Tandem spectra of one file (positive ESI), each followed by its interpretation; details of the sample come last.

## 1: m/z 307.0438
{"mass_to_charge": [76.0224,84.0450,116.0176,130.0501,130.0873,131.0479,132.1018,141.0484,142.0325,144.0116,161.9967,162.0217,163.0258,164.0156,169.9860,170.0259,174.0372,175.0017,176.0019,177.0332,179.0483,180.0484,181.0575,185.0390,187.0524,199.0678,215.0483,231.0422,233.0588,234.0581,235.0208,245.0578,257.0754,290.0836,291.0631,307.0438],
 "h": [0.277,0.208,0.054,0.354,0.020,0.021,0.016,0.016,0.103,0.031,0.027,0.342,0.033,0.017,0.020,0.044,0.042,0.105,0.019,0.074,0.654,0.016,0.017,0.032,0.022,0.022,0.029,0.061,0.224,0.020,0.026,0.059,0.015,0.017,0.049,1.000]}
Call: Ion formula C10H12KN4O5+; adduct and structure open. This ion alone may not settle the call. Retention 18 s.

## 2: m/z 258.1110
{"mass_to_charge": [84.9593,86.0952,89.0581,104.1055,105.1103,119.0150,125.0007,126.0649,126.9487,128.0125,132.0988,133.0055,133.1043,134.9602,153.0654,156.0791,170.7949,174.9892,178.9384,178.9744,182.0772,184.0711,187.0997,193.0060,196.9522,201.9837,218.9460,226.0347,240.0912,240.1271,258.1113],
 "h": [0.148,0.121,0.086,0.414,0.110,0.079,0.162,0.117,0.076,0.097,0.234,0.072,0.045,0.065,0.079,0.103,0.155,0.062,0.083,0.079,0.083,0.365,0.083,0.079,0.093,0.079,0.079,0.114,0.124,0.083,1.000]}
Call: Best ion formula, uncertain: C8H21NO6P+. Retention 28 s.

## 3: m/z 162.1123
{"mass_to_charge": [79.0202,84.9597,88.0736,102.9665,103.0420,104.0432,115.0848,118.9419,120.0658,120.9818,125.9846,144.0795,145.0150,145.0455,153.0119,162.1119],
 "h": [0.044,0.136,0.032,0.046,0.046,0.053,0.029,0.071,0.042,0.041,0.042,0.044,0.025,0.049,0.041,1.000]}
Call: Best ion formula, uncertain: C7H16NO3+. This scan alone may not settle the call. Retention 30 s.

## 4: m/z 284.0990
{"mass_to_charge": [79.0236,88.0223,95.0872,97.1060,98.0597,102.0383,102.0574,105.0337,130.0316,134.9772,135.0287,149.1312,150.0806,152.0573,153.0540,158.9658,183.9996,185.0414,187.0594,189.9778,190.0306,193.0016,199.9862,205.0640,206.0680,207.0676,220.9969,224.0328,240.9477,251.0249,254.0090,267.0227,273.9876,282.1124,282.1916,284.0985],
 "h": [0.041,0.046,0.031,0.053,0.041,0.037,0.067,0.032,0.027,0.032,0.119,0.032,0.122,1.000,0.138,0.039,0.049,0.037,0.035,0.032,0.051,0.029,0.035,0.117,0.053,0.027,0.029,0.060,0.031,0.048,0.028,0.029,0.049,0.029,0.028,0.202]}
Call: C10H14N5O5+; most likely C10H13N5O5 as [M+H]+. No structure assigned. Confidence 0.76. Retention 33 s.
Ranked candidates for C10H13N5O5 [M+H]+: Crotonoside, Nc1nc(O)nc2c1ncn2C1OC(CO)C(O)C1O 15%; other 85%
Assigned peaks: m/z 284.0985 C10H14N5O5+ precursor; m/z 152.0573 C5H6N5O+ loss of C5H8O4; m/z 135.0287 C4H7O5+ loss of C6H7N5; m/z 98.0597 C5H8NO+ loss of C5H6N4O4

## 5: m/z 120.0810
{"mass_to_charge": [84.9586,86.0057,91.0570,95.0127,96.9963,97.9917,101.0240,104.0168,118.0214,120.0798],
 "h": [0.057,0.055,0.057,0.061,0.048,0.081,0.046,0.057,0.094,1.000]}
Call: Ion formula C8H10N+; adduct and structure open. This scan alone may not settle the call. Retention 37 s.

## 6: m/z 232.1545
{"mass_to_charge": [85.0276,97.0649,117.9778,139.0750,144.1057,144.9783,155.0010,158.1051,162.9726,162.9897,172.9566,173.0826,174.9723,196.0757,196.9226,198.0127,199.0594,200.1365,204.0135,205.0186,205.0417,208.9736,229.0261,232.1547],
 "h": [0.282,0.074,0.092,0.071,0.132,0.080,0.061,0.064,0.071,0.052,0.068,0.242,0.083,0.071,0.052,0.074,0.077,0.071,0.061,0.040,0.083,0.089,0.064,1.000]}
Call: Best ion formula, uncertain: C11H22NO4+. Retention 40 s.

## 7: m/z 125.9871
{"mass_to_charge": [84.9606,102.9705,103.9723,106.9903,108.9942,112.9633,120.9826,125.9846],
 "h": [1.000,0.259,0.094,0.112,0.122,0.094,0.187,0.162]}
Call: Reads as inorganic or metal-containing ion. Confidence 0.80. Retention 42 s.

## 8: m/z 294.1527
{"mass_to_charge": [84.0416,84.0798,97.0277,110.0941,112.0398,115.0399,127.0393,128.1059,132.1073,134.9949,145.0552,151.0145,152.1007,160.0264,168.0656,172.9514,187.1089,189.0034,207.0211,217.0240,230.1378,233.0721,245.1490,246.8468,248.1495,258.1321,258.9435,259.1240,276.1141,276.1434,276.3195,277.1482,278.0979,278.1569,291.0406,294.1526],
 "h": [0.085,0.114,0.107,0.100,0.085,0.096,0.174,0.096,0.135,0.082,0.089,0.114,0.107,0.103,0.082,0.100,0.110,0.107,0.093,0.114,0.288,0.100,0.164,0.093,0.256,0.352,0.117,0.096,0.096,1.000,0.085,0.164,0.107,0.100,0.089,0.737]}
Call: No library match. No formula scored well. Precursor loses H2O to 276.1434, 2 H2O to 258.1321, CH2O2 + H2O to 230.1378. By mass alone: 112.0398 C5H6NO2+. Retention 44 s.

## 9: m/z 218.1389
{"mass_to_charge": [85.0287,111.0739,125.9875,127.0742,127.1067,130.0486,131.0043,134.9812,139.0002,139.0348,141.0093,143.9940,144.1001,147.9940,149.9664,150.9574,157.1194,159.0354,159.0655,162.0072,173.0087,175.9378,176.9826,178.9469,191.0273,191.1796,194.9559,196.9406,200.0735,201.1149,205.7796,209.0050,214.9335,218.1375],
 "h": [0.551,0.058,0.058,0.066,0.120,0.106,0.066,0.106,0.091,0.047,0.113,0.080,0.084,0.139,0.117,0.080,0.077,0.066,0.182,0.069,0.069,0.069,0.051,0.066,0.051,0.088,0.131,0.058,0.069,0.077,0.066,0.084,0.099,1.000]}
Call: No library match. No formula scored well. Precursor loses C3H9N to 159.0655. By mass alone: 159.0655 C7H11O4+, 85.0287 C4H5O2+. Retention 47 s.

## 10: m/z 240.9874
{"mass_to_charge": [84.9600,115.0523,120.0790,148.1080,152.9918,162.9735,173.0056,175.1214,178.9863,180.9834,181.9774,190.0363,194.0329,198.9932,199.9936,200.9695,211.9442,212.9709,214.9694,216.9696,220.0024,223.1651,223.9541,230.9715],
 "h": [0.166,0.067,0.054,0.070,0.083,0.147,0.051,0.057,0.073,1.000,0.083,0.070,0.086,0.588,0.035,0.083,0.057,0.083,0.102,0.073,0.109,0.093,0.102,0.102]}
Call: Reads as inorganic or metal-containing ion. Confidence 0.80. Retention 63 s.

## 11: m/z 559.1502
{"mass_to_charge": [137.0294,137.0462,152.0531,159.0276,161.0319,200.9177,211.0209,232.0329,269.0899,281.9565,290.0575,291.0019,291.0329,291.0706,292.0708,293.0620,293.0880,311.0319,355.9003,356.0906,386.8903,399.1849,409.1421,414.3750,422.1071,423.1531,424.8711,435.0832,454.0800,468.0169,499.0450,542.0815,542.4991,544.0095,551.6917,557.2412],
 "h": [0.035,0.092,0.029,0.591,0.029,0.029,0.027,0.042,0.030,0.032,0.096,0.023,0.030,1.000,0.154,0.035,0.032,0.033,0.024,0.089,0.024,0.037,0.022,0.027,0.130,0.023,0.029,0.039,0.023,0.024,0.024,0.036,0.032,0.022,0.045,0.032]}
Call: Ion formula C20H24N8NaO10+; adduct and structure open. This scan alone may not settle the call. Confidence 0.92. Retention 65 s.
Assigned peaks: m/z 232.0329 C8H7N3NaO4+; m/z 159.0276 C5H4N4NaO+; m/z 137.0462 C5H5N4O+

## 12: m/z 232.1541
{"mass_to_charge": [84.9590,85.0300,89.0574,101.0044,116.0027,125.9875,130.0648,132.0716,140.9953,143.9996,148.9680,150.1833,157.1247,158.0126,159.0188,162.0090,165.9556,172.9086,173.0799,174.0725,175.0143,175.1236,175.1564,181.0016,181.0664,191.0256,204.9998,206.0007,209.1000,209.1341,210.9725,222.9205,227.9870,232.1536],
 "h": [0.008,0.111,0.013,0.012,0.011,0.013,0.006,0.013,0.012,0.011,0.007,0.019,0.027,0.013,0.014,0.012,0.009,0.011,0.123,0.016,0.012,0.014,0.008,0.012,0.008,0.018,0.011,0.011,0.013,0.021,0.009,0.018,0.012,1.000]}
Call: Ion formula C11H22NO4+; adduct and structure open. This scan alone may not settle the call. Retention 65 s.

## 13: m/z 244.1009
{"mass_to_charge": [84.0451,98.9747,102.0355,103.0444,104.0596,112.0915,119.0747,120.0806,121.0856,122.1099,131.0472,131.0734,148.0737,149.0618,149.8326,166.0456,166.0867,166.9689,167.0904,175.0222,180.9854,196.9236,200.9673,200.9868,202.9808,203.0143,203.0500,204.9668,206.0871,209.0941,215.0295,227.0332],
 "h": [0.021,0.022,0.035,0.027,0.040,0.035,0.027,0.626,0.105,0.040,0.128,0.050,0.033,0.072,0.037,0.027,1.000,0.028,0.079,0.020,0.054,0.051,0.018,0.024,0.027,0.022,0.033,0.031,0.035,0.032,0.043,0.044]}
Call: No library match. Formula candidates: C11H18NO3S+ (40% of fragment height). By mass alone: 166.0867 C9H12NO2+, 120.0806 C8H10N+. Commonly read as 120.0806 (phenylalanine immonium), though other structures fit. Retention 68 s.

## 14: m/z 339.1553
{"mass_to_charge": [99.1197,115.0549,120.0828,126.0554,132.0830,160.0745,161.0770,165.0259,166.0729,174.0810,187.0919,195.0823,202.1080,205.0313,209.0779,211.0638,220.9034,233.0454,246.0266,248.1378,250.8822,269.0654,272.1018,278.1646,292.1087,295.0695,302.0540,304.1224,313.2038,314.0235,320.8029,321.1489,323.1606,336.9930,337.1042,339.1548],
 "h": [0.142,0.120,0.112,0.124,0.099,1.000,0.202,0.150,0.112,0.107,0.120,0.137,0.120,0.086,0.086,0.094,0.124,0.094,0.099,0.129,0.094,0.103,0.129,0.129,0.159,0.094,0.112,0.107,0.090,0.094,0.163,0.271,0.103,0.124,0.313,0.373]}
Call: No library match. No formula scored well. By mass alone: 126.0554 C6H8NO2+, 115.0549 C9H7+. Retention 71 s.

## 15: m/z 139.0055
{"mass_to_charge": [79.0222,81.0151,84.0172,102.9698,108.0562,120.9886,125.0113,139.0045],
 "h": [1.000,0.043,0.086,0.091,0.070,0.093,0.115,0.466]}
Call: C3H7O4S+; most likely C3H6O4S as [M+H]+. No structure assigned. This scan alone may not settle the call. Confidence 0.79. Retention 78 s.

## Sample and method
Source: Mus musculus
MS platform: maXis
Project: CalTech murine model autism study
Keywords: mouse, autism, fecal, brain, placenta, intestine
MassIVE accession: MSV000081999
